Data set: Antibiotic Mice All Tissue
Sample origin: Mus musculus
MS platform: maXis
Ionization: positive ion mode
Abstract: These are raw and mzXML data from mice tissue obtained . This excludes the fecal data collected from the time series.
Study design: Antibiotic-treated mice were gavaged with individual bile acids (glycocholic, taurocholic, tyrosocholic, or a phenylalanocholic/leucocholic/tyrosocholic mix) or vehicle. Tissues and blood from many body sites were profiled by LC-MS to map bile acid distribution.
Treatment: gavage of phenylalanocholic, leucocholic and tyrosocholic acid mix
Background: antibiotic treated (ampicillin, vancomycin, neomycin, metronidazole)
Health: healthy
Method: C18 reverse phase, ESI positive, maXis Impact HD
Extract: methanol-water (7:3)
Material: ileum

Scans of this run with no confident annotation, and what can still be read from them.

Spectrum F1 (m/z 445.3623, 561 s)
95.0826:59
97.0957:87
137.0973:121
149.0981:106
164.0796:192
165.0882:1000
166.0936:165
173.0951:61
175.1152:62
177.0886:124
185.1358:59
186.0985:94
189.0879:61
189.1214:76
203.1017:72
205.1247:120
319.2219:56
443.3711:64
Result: Tentative composition C29H49O3+. Much of the strong signal is not assigned to this ion.

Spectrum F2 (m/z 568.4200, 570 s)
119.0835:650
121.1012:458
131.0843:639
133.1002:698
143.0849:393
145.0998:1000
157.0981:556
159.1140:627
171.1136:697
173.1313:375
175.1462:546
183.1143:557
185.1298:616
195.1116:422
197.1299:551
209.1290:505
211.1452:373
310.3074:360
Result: Small ions: 121.1012 C9H13+.

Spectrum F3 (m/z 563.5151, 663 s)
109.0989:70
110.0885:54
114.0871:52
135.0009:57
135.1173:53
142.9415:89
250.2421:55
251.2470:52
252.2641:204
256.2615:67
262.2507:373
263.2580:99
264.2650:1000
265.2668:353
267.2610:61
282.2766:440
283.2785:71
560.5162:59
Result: Tentative composition C36H68NO3+. The selected precursor is its M+1 isotope peak.

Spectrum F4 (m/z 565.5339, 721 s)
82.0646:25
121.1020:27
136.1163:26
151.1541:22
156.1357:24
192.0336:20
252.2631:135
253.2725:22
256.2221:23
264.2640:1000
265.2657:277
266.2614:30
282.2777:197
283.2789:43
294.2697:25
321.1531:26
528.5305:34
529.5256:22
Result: The ion is C36H70NO3+. The selected precursor is its M+1 isotope peak.
